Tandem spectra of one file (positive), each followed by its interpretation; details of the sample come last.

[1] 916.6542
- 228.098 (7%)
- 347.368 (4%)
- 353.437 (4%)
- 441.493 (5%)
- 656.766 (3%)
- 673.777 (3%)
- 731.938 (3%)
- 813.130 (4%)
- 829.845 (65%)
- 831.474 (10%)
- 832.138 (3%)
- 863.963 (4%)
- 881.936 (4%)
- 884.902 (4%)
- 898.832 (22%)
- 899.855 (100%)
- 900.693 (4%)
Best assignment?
Ion formula C46H94NO16+; adduct and structure open. A better scan would help confirm this. Some main peaks are unassigned, so the spectrum may be mixed. Observed at 24.9 min.

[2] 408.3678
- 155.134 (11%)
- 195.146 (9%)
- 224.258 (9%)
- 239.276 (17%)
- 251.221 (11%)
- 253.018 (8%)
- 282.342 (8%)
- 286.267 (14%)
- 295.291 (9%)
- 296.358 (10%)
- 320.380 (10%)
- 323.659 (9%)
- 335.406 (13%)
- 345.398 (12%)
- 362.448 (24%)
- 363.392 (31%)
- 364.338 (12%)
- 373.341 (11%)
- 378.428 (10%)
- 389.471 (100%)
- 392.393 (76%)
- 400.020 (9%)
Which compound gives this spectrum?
Ion formula probably C22H50NO5+. Another ion of the same compound would help confirm this. Observed at 25.4 min.

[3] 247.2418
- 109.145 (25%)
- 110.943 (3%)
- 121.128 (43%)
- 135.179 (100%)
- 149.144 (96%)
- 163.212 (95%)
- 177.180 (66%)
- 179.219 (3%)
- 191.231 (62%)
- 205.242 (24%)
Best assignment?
Ion formula C18H31+; adduct and structure open. A better scan would help confirm this. Some main peaks are unassigned, so the spectrum may be mixed. Observed at 26.0 min.

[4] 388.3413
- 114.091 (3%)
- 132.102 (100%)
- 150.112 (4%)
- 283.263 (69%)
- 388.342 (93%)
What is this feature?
Likely 2-[bis(2-hydroxyethyl)amino]ethyl hexadecanoate, CCCCCCCCCCCCCCCC(=O)OCCN(CCO)CCO or a close isomer (C22H45NO4, [M+H]+). Class: Fatty Acyls. Confidence 0.71. Observed at 27.1 min.
Peak assignments: 132.102 C6H14NO2+; 283.263 C18H35O2+ (loss of C4H11NO2); 388.342 C22H46NO4+ (precursor)
Possible structures for C22H45NO4 [M+H]+ (probability): 2-[bis(2-hydroxyethyl)amino]ethyl hexadecanoate, CCCCCCCCCCCCCCCC(=O)OCCN(CCO)CCO: 0.71; not listed: 0.29

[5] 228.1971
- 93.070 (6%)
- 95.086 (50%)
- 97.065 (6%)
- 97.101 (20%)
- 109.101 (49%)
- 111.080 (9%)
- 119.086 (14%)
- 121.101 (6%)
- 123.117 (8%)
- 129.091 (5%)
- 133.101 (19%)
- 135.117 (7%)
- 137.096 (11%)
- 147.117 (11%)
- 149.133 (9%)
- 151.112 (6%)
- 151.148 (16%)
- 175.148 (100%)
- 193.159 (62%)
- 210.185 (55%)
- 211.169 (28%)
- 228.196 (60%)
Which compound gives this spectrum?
Fragments with one fitting formula: 151.148 C11H19+, 129.091 C7H13O2+, 123.117 C9H15+, 111.080 C7H11O+, 109.101 C8H13+, 97.101 C7H13+, 97.065 C6H9O+, 95.086 C7H11+. No formula scored well. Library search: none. Observed at 27.5 min.

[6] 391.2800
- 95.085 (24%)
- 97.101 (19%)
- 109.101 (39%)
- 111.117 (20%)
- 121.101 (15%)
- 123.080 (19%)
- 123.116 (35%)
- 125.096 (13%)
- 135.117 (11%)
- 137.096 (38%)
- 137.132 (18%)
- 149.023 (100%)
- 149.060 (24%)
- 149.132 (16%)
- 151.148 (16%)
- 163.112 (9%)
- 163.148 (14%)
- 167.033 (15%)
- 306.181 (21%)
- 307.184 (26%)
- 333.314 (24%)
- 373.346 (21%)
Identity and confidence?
Ion formula probably C24H39O4+. A better scan would help confirm this. Confidence 0.57. Observed at 29.2 min.
Peak assignments: 95.085 C7H11+; 97.101 C7H13+; 109.101 C8H13+; 111.117 C8H15+; 121.101 C9H13+; 123.080 C8H11O+; 123.116 C9H15+; 125.096 C8H13O+; 135.117 C10H15+; 137.096 C9H13O+; 137.132 C10H17+; 149.023 C8H5O3+; 149.060 C9H9O2+; 149.132 C11H17+; 151.148 C11H19+; 163.112 C11H15O+; 163.148 C12H19+; 167.033 C8H7O4+; 306.181 C18H26O4+•

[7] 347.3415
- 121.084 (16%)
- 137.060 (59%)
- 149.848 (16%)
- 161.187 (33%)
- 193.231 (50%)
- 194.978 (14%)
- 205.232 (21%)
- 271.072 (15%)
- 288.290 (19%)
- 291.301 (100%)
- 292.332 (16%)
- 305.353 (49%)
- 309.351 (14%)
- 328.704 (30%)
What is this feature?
Ion formula probably C23H43N2+. Some main peaks are unassigned, so the spectrum may be mixed. Observed at 29.3 min.

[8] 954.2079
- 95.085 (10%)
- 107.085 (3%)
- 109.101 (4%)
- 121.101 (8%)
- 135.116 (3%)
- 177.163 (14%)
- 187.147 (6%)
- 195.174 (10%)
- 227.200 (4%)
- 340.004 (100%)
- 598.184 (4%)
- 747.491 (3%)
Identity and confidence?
Fragments with one fitting formula: 121.101 C9H13+, 95.085 C7H11+. No formula scored well. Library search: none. Observed at 31.0 min.

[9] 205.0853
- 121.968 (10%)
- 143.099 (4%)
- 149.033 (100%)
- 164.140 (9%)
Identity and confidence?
Ion formula probably C12H13O3+. Some main peaks are unassigned, so the spectrum may be mixed. Observed at 32.2 min.

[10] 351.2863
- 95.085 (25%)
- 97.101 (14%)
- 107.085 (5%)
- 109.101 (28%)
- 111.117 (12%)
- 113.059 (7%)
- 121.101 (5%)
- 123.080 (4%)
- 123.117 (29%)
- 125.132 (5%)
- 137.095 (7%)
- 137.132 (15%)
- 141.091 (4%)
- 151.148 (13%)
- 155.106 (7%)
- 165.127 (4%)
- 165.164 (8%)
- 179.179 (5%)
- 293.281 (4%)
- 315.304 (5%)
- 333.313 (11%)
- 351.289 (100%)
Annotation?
Fragments with one fitting formula: 151.148 C11H19+, 141.091 C8H13O2+, 137.132 C10H17+, 125.132 C9H17+, 123.117 C9H15+, 121.101 C9H13+, 111.117 C8H15+, 109.101 C8H13+, 107.085 C8H11+, 97.101 C7H13+, 95.085 C7H11+. Tentative formulas, best first: C22H39O3+ (88% of fragment height). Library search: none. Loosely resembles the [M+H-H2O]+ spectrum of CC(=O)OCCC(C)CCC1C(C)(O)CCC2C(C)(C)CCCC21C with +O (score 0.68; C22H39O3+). Observed at 33.7 min.

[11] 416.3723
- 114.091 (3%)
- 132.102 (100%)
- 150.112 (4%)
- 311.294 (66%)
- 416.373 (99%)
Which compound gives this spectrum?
Tentatively CCCCCCCCCCCCCCCCCC(=O)OCCN(CCO)CCO or a related isomer (C24H49NO4, [M+H]+). Class: Fatty Acyls. Confidence 0.64. Observed at 33.8 min.
Peak assignments: 132.102 C6H14NO2+; 150.112 C6H16NO3+; 311.294 C20H39O2+ (loss of C4H11NO2); 416.373 C24H50NO4+ (precursor)
Possible structures for C24H49NO4 [M+H]+ (probability): CCCCCCCCCCCCCCCCCC(=O)OCCN(CCO)CCO: 0.64; not listed: 0.36

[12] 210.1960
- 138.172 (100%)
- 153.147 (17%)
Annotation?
Ion formula C12H24N3+; adduct and structure open. A better scan would help confirm this. Some main peaks are unassigned, so the spectrum may be mixed. Observed at 33.9 min.

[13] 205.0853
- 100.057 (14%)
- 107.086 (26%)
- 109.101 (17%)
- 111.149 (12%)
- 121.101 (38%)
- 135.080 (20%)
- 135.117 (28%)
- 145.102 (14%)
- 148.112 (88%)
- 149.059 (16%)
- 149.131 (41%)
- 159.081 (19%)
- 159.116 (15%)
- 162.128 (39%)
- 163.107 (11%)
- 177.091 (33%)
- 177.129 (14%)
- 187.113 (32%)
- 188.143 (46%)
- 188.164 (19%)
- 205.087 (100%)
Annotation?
Ion formula probably C12H13O3+. This spectrum alone may not be enough to confirm it. Observed at 35.4 min.

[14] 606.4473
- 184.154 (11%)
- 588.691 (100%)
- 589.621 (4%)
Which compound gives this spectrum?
Ion formula C32H65NO7P+; adduct and structure open. A better scan would help confirm this. Some main peaks are unassigned, so the spectrum may be mixed. Observed at 38.2 min.

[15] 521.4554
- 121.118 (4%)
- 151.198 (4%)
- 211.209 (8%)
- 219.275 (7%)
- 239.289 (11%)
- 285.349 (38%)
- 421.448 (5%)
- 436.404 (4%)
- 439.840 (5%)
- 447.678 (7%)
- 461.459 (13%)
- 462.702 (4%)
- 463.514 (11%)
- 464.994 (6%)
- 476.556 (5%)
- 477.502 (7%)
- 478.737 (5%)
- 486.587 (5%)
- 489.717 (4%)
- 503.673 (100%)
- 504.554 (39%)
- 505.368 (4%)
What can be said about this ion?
Ion formula C33H61O4+; adduct and structure open. A better scan would help confirm this. Some main peaks are unassigned, so the spectrum may be mixed. Observed at 38.5 min.

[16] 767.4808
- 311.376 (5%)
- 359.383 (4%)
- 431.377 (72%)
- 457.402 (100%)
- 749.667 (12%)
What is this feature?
Ion formula probably C40H73NaO10P+. Observed at 39.4 min.

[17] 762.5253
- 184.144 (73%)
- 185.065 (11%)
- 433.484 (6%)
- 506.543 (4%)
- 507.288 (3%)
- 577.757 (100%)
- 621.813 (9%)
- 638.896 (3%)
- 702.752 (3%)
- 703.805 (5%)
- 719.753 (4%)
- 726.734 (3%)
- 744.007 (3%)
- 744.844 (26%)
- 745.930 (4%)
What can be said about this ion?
Ion formula probably C40H77NO10P+. Some main peaks are unassigned, so the spectrum may be mixed. Observed at 40.5 min.

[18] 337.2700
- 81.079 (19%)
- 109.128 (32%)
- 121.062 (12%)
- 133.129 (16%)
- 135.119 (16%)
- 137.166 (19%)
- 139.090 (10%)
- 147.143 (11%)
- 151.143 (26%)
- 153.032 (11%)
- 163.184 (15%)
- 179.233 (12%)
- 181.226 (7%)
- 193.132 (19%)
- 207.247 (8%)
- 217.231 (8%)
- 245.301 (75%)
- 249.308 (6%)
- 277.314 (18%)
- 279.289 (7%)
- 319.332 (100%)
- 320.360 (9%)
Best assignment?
Ion formula C21H37O3+; adduct and structure open. A better scan would help confirm this. Some main peaks are unassigned, so the spectrum may be mixed. Observed at 41.8 min.

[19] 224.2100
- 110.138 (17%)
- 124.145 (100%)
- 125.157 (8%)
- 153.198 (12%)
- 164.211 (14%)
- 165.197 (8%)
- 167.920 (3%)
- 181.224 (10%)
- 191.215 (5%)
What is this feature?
Ion formula C13H26N3+; adduct and structure open. A better scan would help confirm this. Some main peaks are unassigned, so the spectrum may be mixed. Observed at 42.0 min.

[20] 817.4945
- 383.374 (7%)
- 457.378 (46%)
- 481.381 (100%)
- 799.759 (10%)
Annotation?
Ion formula probably C44H75NaO10P+. Observed at 42.2 min.

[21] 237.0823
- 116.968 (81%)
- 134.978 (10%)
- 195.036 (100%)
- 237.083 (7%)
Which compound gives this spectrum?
Reads as calcium adduct ion (CaC8H21O3S+). Confidence 0.93. Observed at 42.8 min.

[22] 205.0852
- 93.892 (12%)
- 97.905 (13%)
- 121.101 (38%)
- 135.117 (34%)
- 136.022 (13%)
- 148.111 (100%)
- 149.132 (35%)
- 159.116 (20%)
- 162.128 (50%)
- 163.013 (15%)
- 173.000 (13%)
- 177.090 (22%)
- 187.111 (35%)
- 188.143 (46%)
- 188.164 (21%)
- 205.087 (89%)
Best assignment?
Ion formula probably C12H13O3+. This spectrum alone may not be enough to confirm it. Observed at 42.9 min.

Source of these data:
Organism: Homo sapiens
Mass spectrometer: LTQ Orbitrap Velos
Study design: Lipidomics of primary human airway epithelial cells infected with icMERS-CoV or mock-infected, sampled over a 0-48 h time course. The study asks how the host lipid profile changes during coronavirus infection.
Time: 36 h
Material: primary human airway epithelial cells
Treatment: icMERS-CoV infection
Method: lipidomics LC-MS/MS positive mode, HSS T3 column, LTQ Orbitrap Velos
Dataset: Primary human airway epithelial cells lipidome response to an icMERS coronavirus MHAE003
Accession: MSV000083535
